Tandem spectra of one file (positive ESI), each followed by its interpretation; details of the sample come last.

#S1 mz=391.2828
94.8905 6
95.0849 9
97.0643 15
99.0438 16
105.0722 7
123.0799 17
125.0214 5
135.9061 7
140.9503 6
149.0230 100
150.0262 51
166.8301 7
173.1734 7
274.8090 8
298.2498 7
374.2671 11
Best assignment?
Tentatively Dioctyl Phthalate, CCCCCCCCOC(=O)c1ccccc1C(=O)OCCCCCCCC or a related isomer (C24H38O4, [M+H]+). Likely class: Benzene and substituted derivatives. (p = 0.60). tR 24.0 min.

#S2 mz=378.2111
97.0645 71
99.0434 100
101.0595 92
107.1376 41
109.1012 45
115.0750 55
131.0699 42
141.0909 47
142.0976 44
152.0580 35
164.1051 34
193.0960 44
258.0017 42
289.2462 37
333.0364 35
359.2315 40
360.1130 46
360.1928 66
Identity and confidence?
Tentative composition C17H32NO8+. A better scan would help confirm this. tR 24.1 min.

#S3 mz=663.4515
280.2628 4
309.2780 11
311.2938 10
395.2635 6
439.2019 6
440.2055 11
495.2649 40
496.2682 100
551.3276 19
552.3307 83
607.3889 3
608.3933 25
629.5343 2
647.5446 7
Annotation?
Fragment formulas: 551.3276 C34H48O4P+, 495.2649 C30H40O4P+, 439.2019 C26H32O4P+. [M+H]+ of C42H63O4P, probably Tris(2,4-di-tert-butylphenyl)phosphate, CC(C)(C)c1ccc(OP(=O)(Oc2ccc(C(C)(C)C)cc2C(C)(C)C)Oc2ccc(C(C)(C)C)cc2C(C)(C)C)c(C(C)(C)C)c1. Much of the strong signal is not assigned to this ion. tR 24.1 min.

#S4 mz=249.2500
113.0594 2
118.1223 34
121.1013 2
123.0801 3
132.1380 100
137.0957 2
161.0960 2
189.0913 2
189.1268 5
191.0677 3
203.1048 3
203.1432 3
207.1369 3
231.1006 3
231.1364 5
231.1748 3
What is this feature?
No confident match or formula. tR 24.2 min.

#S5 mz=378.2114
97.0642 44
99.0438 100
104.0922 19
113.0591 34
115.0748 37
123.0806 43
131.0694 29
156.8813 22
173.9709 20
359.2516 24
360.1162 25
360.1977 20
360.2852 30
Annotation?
Tentative composition C17H32NO8+. (p = 0.79). tR 24.4 min.

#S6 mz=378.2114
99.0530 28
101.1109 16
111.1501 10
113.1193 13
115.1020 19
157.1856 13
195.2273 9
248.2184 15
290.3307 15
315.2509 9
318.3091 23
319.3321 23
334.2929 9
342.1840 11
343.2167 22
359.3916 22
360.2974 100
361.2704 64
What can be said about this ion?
Tentative composition C17H32NO8+. A better scan would help confirm this. tR 24.4 min.

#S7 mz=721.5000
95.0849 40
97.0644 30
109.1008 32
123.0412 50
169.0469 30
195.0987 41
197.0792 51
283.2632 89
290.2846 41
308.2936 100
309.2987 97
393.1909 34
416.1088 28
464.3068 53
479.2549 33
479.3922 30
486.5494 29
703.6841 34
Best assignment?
By mass alone: 109.1008 C8H13+, 97.0644 C6H9O+, 95.0849 C7H11+. tR 24.4 min.

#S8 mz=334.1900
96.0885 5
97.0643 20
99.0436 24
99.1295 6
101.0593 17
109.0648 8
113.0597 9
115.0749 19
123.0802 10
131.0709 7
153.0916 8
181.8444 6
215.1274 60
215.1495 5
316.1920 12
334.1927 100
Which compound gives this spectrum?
By mass alone: 123.0802 C8H11O+, 115.0749 C6H11O2+, 113.0597 C6H9O2+, 109.0648 C7H9O+, 101.0593 C5H9O2+, 99.0436 C5H7O2+, 97.0643 C6H9O+. tR 24.4 min.

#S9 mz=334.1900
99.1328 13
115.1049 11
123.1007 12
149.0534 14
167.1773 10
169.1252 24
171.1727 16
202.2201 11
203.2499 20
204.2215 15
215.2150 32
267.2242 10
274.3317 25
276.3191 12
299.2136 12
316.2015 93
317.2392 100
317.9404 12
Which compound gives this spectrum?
Unknown. tR 24.5 min.

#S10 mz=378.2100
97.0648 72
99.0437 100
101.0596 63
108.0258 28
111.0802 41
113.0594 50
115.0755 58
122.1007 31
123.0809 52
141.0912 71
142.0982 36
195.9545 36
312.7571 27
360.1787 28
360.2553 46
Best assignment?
Tentative composition C17H32NO8+. A better scan would help confirm this. (p = 0.66). tR 24.5 min.

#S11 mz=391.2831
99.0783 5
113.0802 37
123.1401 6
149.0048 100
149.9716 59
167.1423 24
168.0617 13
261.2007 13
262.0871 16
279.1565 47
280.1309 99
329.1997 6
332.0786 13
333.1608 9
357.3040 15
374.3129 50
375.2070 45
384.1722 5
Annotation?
Tentative composition C24H39O4+. Much of the strong signal is not assigned to this ion. tR 24.6 min.

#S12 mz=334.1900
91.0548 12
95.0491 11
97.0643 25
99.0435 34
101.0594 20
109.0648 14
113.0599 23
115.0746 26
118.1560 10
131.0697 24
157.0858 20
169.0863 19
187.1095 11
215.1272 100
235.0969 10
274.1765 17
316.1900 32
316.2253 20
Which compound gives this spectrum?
By mass alone: 157.0858 C8H13O3+, 131.0697 C6H11O3+, 113.0599 C6H9O2+, 109.0648 C7H9O+, 101.0594 C5H9O2+, 99.0435 C5H7O2+, 97.0643 C6H9O+, 95.0491 C6H7O+. tR 24.6 min.

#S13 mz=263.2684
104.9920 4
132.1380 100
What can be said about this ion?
Tentative composition C14H35N2O2+. (p = 0.74). tR 24.6 min.

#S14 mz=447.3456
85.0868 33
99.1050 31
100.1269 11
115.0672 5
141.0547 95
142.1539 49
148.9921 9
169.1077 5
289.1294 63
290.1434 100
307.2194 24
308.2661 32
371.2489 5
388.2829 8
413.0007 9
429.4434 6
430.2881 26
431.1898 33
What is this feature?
Tentative composition C28H47O4+. Much of the strong signal is not assigned to this ion. tR 24.7 min.

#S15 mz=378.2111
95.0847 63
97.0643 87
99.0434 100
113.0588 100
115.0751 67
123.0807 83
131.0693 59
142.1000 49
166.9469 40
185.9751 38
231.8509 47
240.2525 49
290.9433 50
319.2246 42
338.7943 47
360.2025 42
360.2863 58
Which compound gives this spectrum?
Tentative composition C17H32NO8+. A better scan would help confirm this. (p = 0.79). tR 24.7 min.

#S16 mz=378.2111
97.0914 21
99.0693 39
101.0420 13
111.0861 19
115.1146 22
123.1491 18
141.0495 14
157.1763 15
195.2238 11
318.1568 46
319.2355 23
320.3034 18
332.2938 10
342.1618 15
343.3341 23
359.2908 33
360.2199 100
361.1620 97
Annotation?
Tentative composition C17H32NO8+. A better scan would help confirm this. tR 24.7 min.

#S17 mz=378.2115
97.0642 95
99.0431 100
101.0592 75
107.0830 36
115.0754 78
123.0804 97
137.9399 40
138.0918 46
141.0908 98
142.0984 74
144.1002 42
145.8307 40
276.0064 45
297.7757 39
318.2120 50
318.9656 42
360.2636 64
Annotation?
Tentative composition C17H32NO8+. A better scan would help confirm this. (p = 0.79). tR 24.9 min.

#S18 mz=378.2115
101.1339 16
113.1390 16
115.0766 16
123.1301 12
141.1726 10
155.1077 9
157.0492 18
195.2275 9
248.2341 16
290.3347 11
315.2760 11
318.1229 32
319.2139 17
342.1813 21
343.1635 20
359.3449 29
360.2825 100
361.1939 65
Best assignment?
Tentative composition C17H32NO8+. A better scan would help confirm this. tR 24.9 min.

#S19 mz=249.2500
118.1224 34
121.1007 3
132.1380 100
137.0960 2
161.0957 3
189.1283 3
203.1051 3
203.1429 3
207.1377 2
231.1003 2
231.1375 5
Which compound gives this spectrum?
No confident match or formula. tR 24.9 min.

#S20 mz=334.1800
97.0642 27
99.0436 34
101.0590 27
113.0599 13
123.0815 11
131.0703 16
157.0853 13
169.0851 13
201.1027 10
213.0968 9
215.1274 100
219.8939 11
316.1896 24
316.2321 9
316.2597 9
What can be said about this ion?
By mass alone: 157.0853 C8H13O3+, 131.0703 C6H11O3+, 113.0599 C6H9O2+, 99.0436 C5H7O2+. tR 24.9 min.

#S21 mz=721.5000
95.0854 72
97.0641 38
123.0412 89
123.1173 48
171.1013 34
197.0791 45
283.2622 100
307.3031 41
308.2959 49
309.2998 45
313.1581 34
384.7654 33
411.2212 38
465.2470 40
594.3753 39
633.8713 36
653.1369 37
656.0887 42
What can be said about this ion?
Tentative composition C38H74O10P+. tR 25.0 min.

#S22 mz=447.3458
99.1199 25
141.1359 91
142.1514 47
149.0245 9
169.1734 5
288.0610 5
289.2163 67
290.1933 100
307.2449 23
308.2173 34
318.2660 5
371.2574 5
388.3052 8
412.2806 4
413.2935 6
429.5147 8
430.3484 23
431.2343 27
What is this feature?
Likely formula C28H46O4 ([M+H]+, ion C28H47O4+). Much of the strong signal is not assigned to this ion. tR 25.2 min.

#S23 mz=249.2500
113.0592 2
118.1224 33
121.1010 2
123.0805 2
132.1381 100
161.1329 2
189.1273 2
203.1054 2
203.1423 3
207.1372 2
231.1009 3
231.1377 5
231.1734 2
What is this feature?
Unknown. tR 25.3 min.

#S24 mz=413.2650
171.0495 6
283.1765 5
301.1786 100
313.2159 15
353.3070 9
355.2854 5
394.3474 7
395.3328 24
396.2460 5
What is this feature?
Tentative composition C24H38NaO4+. (p = 0.68). tR 25.3 min.

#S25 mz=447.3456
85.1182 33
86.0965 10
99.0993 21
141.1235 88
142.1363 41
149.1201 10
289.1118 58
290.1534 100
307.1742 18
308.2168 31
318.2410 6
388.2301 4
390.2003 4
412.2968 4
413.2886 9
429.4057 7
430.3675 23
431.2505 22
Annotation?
Tentative composition C28H47O4+. Much of the strong signal is not assigned to this ion. tR 25.4 min.

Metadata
MS platform: LTQ Velos ETD
Method: LC-MS/MS lipidomics positive mode
Run type: blank
Title: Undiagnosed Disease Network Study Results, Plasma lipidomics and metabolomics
